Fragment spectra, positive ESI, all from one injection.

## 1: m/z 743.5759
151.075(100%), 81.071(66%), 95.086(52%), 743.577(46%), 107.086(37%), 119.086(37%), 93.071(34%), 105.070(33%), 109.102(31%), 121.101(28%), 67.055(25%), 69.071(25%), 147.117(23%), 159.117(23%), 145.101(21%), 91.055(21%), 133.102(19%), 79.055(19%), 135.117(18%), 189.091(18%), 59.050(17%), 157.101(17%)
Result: Tentative formulas, best first: C53H75O2+, score 0.61. If right, neutral C53H74O2, [M+H]+. If C53H75O2+: assigned ions: 189.091 C12H13O2+, 159.117 C12H15+, 157.101 C12H13+, 151.075 C9H11O2+, 147.117 C11H15+, 145.101 C11H13+, 135.117 C10H15+, 133.102 C10H13+, 121.101 C9H13+, 119.086 C9H11+, 109.102 C8H13+, 107.086 C8H11+, 105.070 C8H9+, 95.086 C7H11+, 93.071 C7H9+, 91.055 C7H7+, 81.071 C6H9+, 79.055 C6H7+, 69.071 C5H9+, 67.055 C5H7+, 59.050 C3H7O+. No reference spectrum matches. CE 27.5.

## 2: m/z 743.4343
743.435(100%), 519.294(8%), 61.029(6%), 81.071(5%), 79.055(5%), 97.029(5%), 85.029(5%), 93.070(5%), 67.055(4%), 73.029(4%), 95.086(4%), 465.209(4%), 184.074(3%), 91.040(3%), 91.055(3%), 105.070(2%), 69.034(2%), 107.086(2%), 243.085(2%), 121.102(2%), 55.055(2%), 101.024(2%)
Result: By mass alone: 121.102 C9H13+, 107.086 C8H11+, 105.070 C8H9+, 101.024 C4H5O3+, 97.029 C5H5O2+, 95.086 C7H11+, 93.070 C7H9+, 91.055 C7H7+, 91.040 C3H7O3+, 85.029 C4H5O2+, 81.071 C6H9+, 79.055 C6H7+, 73.029 C3H5O2+. Often a marker: 91.055 (benzyl or tropylium); isomers are possible. No confident formula. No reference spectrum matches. CE 27.5.

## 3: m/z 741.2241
287.055(100%) <C15H11O6+>, 83.050(30%) <C5H7O+>, 85.029(29%) <C4H5O2+>, 111.045(13%) <C6H7O2+>, 71.050(10%) <C4H7O+>, 129.055(9%) <C6H9O3+>, 433.114(8%) <C21H21O10+>, 97.029(6%) <C5H5O2+>, 69.034(5%) <C4H5O+>, 127.039(5%) <C6H7O3+>, 55.055(4%), 57.034(4%), 145.050(3%)
Result: [M+H]+ of C33H40O19; a weak lead is CC1OC(Oc2c(-c3ccc(O)cc3)oc3cc(OC4OC(CO)C(O)C(O)C4OC4OC(C)C(O)C(O)C4O)cc(O)c3c2=O)C(O)C(O)C1O or something close to it. Likely class: Flavonoids. CE 27.5.
Structure candidates for C33H40O19 [M+H]+, most likely first: Kaempferol-3-Glucoside-2''-Rhamnoside-7-Rhamnoside, CC1OC(Oc2cc(O)c3c(=O)c(OC4OC(CO)C(O)C(O)C4OC4OC(C)C(O)C(O)C4O)c(-c4ccc(O)cc4)oc3c2)C(O)C(O)C1O (0.16); CC1OC(Oc2cc(O)c3c(=O)c(OC4OC(C)C(O)C(O)C4OC4OC(CO)C(O)C(O)C4O)c(-c4ccc(O)cc4)oc3c2)C(O)C(O)C1O (0.10); CC1OC(Oc2c(-c3ccc(O)cc3)oc3cc(OC4OC(CO)C(O)C(O)C4OC4OC(C)C(O)C(O)C4O)cc(O)c3c2=O)C(O)C(O)C1O (0.09); CC1OC(Oc2cc(O)c3c(=O)c(OC4OC(C)C(OC5OC(CO)C(O)C(O)C5O)C(O)C4O)c(-c4ccc(O)cc4)oc3c2)C(O)C(O)C1O (0.08); none of these (0.57)

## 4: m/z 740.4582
335.258(100%) <C21H35O3+>, 283.154(99%) <C15H23O5+>, 543.368(90%) <C33H51O6+>, 227.128(87%) <C12H19O4+>, 163.112(62%) <C11H15O+>, 93.070(57%) <C7H9+>, 95.086(56%) <C7H11+>, 135.117(52%) <C10H15+>, 81.071(47%) <C6H9+>, 79.055(43%) <C6H7+>, 67.055(43%) <C5H7+>, 107.086(36%) <C8H11+>, 145.101(30%) <C11H13+>, 121.101(22%) <C9H13+>, 91.055(18%) <C7H7+>, 55.055(16%) <C4H7+>, 119.086(14%) <C9H11+>, 69.071(14%) <C5H9+>, 105.070(13%) <C8H9+>, 117.070(12%) <C9H9+>, 109.102(11%) <C8H13+>, 57.034(11%) <C3H5O+>
Result: Ion formula probably C39H66NO12+. CE 27.5.

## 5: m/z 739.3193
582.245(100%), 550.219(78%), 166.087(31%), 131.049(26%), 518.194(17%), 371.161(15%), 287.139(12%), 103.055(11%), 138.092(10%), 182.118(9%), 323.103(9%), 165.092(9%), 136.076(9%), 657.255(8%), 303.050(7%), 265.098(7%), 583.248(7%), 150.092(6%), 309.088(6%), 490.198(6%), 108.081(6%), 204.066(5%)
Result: By mass alone: 150.092 C9H12NO+, 138.092 C8H12NO+, 136.076 C8H10NO+, 108.081 C7H10N+, 103.055 C8H7+. No confident formula. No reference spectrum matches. CE 27.5.

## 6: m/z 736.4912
304.264(100%) <C20H34NO+>, 335.258(42%) <C21H35O3+>, 67.055(31%) <C5H7+>, 81.071(23%) <C6H9+>, 95.086(19%) <C7H11+>, 98.061(16%) <C5H8NO+>, 306.279(12%) <C20H36NO+>, 79.055(12%) <C6H7+>, 93.070(12%) <C7H9+>, 69.071(10%) <C5H9+>, 302.248(9%) <C20H32NO+>, 55.055(8%) <C4H7+>, 91.055(7%) <C7H7+>, 109.102(7%) <C8H13+>, 107.086(6%) <C8H11+>, 119.086(5%) <C9H11+>, 105.070(4%) <C8H9+>, 121.102(4%) <C9H13+>, 337.274(4%) <C21H37O3+>, 57.034(4%)
Result: Likely LNAPE 36:6|LNAPE 18:3/N-18:3, CCC=CCC=CCC=CCCCCCCCC(=O)NCCOP(=O)(O)OCC(O)COC(=O)CCCCCCCC=CCC=CCC=CCC or a close isomer (C41H70NO8P, [M+H]+). Likely class: Glycerophospholipids. CE 27.5.
Structure candidates for C41H70NO8P [M+H]+, most likely first: LNAPE 36:6|LNAPE 18:3/N-18:3, CCC=CCC=CCC=CCCCCCCCC(=O)NCCOP(=O)(O)OCC(O)COC(=O)CCCCCCCC=CCC=CCC=CCC (0.75); none of these (0.25)

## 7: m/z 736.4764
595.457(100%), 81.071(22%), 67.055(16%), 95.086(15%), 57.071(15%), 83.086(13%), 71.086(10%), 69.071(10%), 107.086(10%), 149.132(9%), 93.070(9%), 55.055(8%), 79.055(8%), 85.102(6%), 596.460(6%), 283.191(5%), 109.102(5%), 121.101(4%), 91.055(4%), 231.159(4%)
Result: Neutral losses: C2H8NO4P to 595.457. By mass alone: 149.132 C11H17+, 109.102 C8H13+, 107.086 C8H11+, 95.086 C7H11+, 93.070 C7H9+, 85.102 C6H13+, 83.086 C6H11+, 81.071 C6H9+, 79.055 C6H7+, 71.086 C5H11+. Tentative formulas, best first: C37H71NO11P+, score 0.29. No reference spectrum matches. CE 27.5.

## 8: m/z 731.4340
731.434(100%) <C39H64NaO11+ (precursor)>, 453.210(7%) <C21H34NaO9+>, 67.055(6%) <C5H7+>, 81.071(6%) <C6H9+>, 519.293(5%) <C27H44NaO8+>, 85.029(4%) <C4H5O2+>, 93.071(4%) <C7H9+>, 61.029(4%) <C2H5O2+>, 97.029(4%) <C5H5O2+>, 73.029(4%) <C3H5O2+>, 79.055(3%) <C6H7+>, 95.086(3%) <C7H11+>, 91.039(2%) <C3H7O3+>, 107.086(2%) <C8H11+>, 69.034(2%) <C4H5O+>, 149.133(2%) <C11H17+>, 101.024(2%) <C4H5O3+>, 121.102(2%) <C9H13+>, 243.084(2%) <C9H16NaO6+>, 91.055(2%) <C7H7+>, 57.034(1%) <C3H5O+>, 109.102(1%) <C8H13+>
Result: C39H64NaO11+; most likely C39H64O11 as [M+Na]+. No structure assigned. CE 27.5.

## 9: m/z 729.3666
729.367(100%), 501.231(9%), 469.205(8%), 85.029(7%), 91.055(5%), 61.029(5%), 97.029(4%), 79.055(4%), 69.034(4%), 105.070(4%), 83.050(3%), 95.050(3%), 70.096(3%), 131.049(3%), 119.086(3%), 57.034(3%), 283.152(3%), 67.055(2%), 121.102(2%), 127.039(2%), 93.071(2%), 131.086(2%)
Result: By mass alone: 131.086 C10H11+, 127.039 C6H7O3+, 121.102 C9H13+, 119.086 C9H11+, 105.070 C8H9+, 97.029 C5H5O2+, 95.050 C6H7O+, 93.071 C7H9+, 91.055 C7H7+, 85.029 C4H5O2+, 83.050 C5H7O+, 79.055 C6H7+. Often a marker: 91.055 (benzyl or tropylium); isomers are possible. No confident formula. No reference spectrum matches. CE 27.5.

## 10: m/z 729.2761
339.123(100%) <C20H19O5+>, 153.055(77%) <C8H9O3+>, 167.071(58%) <C9H11O3+>, 307.097(40%) <C19H15O4+>, 351.124(37%) <C21H19O5+>, 111.045(15%) <C6H7O2+>, 125.060(14%) <C7H9O2+>, 187.076(14%) <C12H11O2+>, 65.039(14%) <C5H5+>, 341.139(14%) <C20H21O5+>, 175.076(13%) <C11H11O2+>, 110.037(12%) <C6H6O2+•>, 137.060(12%) <C8H9O2+>, 264.079(11%) <C17H12O3+•>, 219.081(11%) <C16H11O+>, 251.107(11%) <C17H15O2+>, 265.086(11%) <C17H13O3+>, 107.050(11%) <C7H7O+>, 319.097(10%) <C20H15O4+>, 277.087(10%) <C18H13O3+>, 276.079(10%), 308.104(10%)
Result: Ion formula probably C37H45O15+. CE 27.5.

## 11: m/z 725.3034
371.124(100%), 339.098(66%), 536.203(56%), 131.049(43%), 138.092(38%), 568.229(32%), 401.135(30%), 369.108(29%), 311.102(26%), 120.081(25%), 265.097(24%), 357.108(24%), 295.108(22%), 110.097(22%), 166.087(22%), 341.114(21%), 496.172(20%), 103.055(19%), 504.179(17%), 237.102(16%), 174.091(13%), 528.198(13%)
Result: By mass alone: 138.092 C8H12NO+, 120.081 C8H10N+, 110.097 C7H12N+, 103.055 C8H7+. Often a marker: 120.081 (phenylalanine immonium); isomers are possible. No confident formula. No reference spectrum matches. CE 27.5.

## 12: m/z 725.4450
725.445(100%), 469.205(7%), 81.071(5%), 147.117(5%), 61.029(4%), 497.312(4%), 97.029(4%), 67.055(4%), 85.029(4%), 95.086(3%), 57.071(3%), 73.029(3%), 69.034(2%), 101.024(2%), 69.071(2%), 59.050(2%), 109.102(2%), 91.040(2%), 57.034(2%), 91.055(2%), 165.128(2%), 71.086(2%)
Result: By mass alone: 165.128 C11H17O+, 147.117 C11H15+, 109.102 C8H13+, 101.024 C4H5O3+, 97.029 C5H5O2+, 95.086 C7H11+, 91.055 C7H7+, 91.040 C3H7O3+, 85.029 C4H5O2+, 81.071 C6H9+, 71.086 C5H11+, 67.055 C5H7+. Often a marker: 91.055 (benzyl or tropylium); isomers are possible. Tentative formulas, best first: C43H65O7S+, score 0.30. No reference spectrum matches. CE 27.5.

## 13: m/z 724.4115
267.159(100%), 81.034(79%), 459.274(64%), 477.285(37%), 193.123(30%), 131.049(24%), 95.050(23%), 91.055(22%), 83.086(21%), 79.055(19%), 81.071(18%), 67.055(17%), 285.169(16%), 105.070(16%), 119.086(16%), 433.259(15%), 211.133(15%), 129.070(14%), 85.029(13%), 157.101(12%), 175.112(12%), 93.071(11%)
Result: By mass alone: 157.101 C12H13+, 129.070 C10H9+, 119.086 C9H11+, 105.070 C8H9+, 95.050 C6H7O+, 93.071 C7H9+, 91.055 C7H7+, 85.029 C4H5O2+, 83.086 C6H11+, 81.071 C6H9+, 81.034 C5H5O+, 79.055 C6H7+, 67.055 C5H7+. Often a marker: 91.055 (benzyl or tropylium); isomers are possible. No confident formula. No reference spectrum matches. CE 27.5.

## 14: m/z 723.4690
81.071(100%) <C6H9+>, 67.055(73%) <C5H7+>, 93.071(41%) <C7H9+>, 79.055(39%) <C6H7+>, 561.417(36%) <C34H57O6+>, 503.374(36%) <C31H51O5+>, 95.086(34%) <C7H11+>, 91.055(33%) <C7H7+>, 105.070(29%) <C8H9+>, 107.086(25%) <C8H11+>, 133.102(24%) <C10H13+>, 335.259(22%) <C21H35O3+>, 81.034(21%) <C5H5O+>, 55.055(20%) <C4H7+>, 71.050(19%) <C4H7O+>, 83.050(19%) <C5H7O+>, 121.102(19%) <C9H13+>, 109.102(16%) <C8H13+>, 69.071(16%) <C5H9+>, 131.086(15%) <C10H11+>, 159.117(14%) <C12H15+>, 147.117(13%) <C11H15+>
Result: Ion formula probably C40H67O11+. CE 27.5.

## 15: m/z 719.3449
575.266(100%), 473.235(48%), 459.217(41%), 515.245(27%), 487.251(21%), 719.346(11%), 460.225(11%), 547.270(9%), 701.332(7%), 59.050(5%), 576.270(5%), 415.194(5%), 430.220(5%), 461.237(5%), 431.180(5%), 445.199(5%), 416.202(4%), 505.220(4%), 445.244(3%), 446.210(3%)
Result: Tentative formulas, best first: C33H57N2O11P2+, score 0.17. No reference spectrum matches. CE 27.5.

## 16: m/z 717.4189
717.419(100%) <C38H62NaO11+ (precursor)>, 519.294(9%) <C27H44NaO8+>, 85.029(6%) <C4H5O2+>, 61.029(5%) <C2H5O2+>, 97.029(5%) <C5H5O2+>, 81.071(5%) <C6H9+>, 79.055(5%) <C6H7+>, 67.055(4%) <C5H7+>, 439.194(4%) <C20H32NaO9+>, 73.029(4%) <C3H5O2+>, 93.071(4%) <C7H9+>, 95.086(4%) <C7H11+>, 69.034(3%) <C4H5O+>, 91.040(3%) <C3H7O3+>, 135.117(2%) <C10H15+>, 91.055(2%) <C7H7+>, 107.086(2%) <C8H11+>, 57.034(2%) <C3H5O+>, 243.085(2%) <C9H16NaO6+>, 101.024(2%) <C4H5O3+>, 55.055(1%) <C4H7+>, 69.071(1%) <C5H9+>
Result: C38H62NaO11+; most likely C38H62O11 as [M+Na]+. No structure assigned. CE 27.5.

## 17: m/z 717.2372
717.237(100%) <C33H42NaO16+ (precursor)>, 673.248(39%) <C32H42NaO14+ (CO2 lost)>, 631.238(9%) <C30H40NaO13+ (C3H2O3 lost)>, 469.184(8%) <C24H30NaO8+>, 105.034(6%) <C7H5O+>, 347.147(5%) <C17H24NaO6+>, 497.178(4%), 69.034(4%) <C4H5O+>, 105.070(4%) <C8H9+>, 85.029(3%) <C4H5O2+>, 95.050(3%) <C6H7O+>, 119.086(3%) <C9H11+>, 127.039(2%) <C6H7O3+>, 131.086(2%) <C10H11+>, 67.055(2%) <C5H7+>, 81.034(2%) <C5H5O+>, 81.071(2%) <C6H9+>, 97.029(2%) <C5H5O2+>, 131.049(2%) <C9H7O+>, 133.102(2%) <C10H13+>, 95.086(2%) <C7H11+>, 123.081(2%) <C8H11O+>
Result: Ion formula probably C33H42NaO16+. CE 27.5.

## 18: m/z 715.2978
715.297(100%) <C38H43N4O10+ (precursor)>, 665.261(50%) <C37H37N4O8+ (CH6O2 lost)>, 683.272(27%) <C37H39N4O9+ (CH4O lost)>, 633.235(4%) <C36H33N4O7+ (C2H10O3 lost)>, 687.305(4%) <C37H43N4O9+ (CO lost)>, 461.197(4%), 563.223(3%), 67.055(3%) <C5H7+>, 591.223(3%) <C33H35O10+>, 684.275(3%), 93.071(3%) <C7H9+>, 437.201(3%), 537.253(3%), 625.264(3%), 521.214(3%), 641.266(3%), 409.205(3%), 565.240(3%), 637.261(3%), 79.055(3%) <C6H7+>, 449.200(2%), 69.071(2%) <C5H9+>
Result: Ion formula probably C38H43N4O10+. Likely class: Tetrapyrroles and derivatives. CE 27.5.
Structure candidates for C38H42N4O10 [M+H]+, most likely first: COC(=O)CCc1c(C)c2cc3nc(cc4nc(cc5[nH]c(cc1[nH]2)c(CCC(=O)OC)c5C)C(C)(CC(=O)OC)C4=O)C(C)(CC(=O)OC)C3=O (0.31); COC(=O)CCc1c(CC(=O)OC)c2cc3nc(cc4nc(cc5[nH]c(cc1[nH]2)c(CCC(=O)OC)c5CC(=O)OC)C(C)(C)C4=O)C(C)(C)C3=O (0.10); COC(=O)CCc1c(CC(=O)OC)c2cc3nc(cc4nc(cc5[nH]c(cc1[nH]2)c(CCC(=O)OC)c5CC(=O)OC)C(C)(C)C4=O)C(=O)C3(C)C (0.06); COC(=O)CCC1=C(C)c2cc3[nH]c(cc4nc(cc5[nH]c(cc1n2)c(CCC(=O)OC)c5C)C(C)(CC(=O)OC)C4=O)C(C)(CC(=O)OC)C3=O (0.04); COC(=O)CCC1=C(C)c2cc3[nH]c(cc4nc(cc5[nH]c(cc1n2)c(CCC(=O)OC)c5C)C(=O)C4(C)CC(=O)OC)C(=O)C3(C)CC(=O)OC (0.03); none of these (0.46)

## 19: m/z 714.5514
262.253(100%) <C18H32N+>, 516.478(28%) <C34H62NO2+>, 94.066(16%) <C6H8N+>, 534.489(15%) <C34H64NO3+>, 67.055(11%) <C5H7+>, 81.071(11%) <C6H9+>, 79.055(9%) <C6H7+>, 95.086(9%) <C7H11+>, 69.071(8%) <C5H9+>, 93.071(8%) <C7H9+>, 250.254(8%) <C17H32N+>, 91.055(8%) <C7H7+>, 95.073(7%), 280.264(7%) <C18H34NO+>, 119.086(7%) <C9H11+>, 82.066(6%) <C5H8N+>, 121.102(5%) <C9H13+>, 504.479(5%) <C33H62NO2+>, 55.055(5%) <C4H7+>, 107.086(5%) <C8H11+>, 518.493(5%) <C34H64NO2+>, 245.227(5%) <C18H29+>
Result: Tentatively the lipid HexCer 34:2;O3 (C40H75NO9, [M+H]+). CE 27.5.

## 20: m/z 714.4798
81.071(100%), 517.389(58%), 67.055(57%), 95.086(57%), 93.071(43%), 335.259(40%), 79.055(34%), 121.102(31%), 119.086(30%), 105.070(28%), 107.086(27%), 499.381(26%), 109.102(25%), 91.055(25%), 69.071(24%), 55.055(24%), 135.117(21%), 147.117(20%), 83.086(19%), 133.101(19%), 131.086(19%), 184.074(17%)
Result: By mass alone: 147.117 C11H15+, 135.117 C10H15+, 133.101 C10H13+, 131.086 C10H11+, 121.102 C9H13+, 119.086 C9H11+, 109.102 C8H13+, 107.086 C8H11+, 105.070 C8H9+, 95.086 C7H11+, 93.071 C7H9+, 91.055 C7H7+, 83.086 C6H11+, 81.071 C6H9+, 79.055 C6H7+, 69.071 C5H9+. Often a marker: 91.055 (benzyl or tropylium); isomers are possible. No confident formula. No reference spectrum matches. CE 27.5.

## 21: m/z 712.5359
260.238(100%) <C18H30N+>, 94.066(21%) <C6H8N+>, 532.473(21%) <C34H62NO3+>, 91.055(16%) <C7H7+>, 105.070(12%) <C8H9+>, 119.086(12%) <C9H11+>, 67.055(12%) <C5H7+>, 93.070(11%) <C7H9+>, 81.071(10%) <C6H9+>, 79.055(10%) <C6H7+>, 248.237(10%) <C17H30N+>, 231.211(9%) <C17H27+>, 243.211(9%) <C18H27+>, 108.081(9%) <C7H10N+>, 131.086(9%) <C10H11+>, 514.462(8%) <C34H60NO2+>, 278.248(8%) <C18H32NO+>, 117.070(7%) <C9H9+>, 95.086(7%) <C7H11+>, 133.101(7%) <C10H13+>, 502.462(7%) <C33H60NO2+>, 122.097(6%) <C8H12N+>
Result: Tentatively the lipid HexCer 34:3;O3 (C40H73NO9, [M+H]+). CE 27.5.

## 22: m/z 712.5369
260.238(100%) <C18H30N+>, 67.055(67%) <C5H7+>, 81.071(45%) <C6H9+>, 243.211(41%) <C18H27+>, 95.086(38%) <C7H11+>, 82.066(34%) <C5H8N+>, 91.055(33%) <C7H7+>, 532.474(31%) <C34H62NO3+>, 117.070(25%) <C9H9+>, 79.055(24%) <C6H7+>, 514.460(23%), 119.086(21%) <C9H11+>, 131.086(20%) <C10H11+>, 272.260(20%) <C16H34NO2+>, 105.071(20%) <C8H9+>, 109.102(20%) <C8H13+>, 93.071(19%) <C7H9+>, 368.314(19%), 159.117(18%) <C12H15+>, 278.248(17%) <C18H32NO+>, 59.050(16%) <C3H7O+>, 55.055(15%) <C4H7+>
Result: Tentatively the lipid HexCer 34:3;O3 (C40H73NO9, [M+H]+). CE 27.5.

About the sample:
Species named by the depositors: Euonymus alatus
Mass spectrometer: Q Exactive
Title: Reference metabolome of Euonymus alatus, several tissues, redundant spectra removed
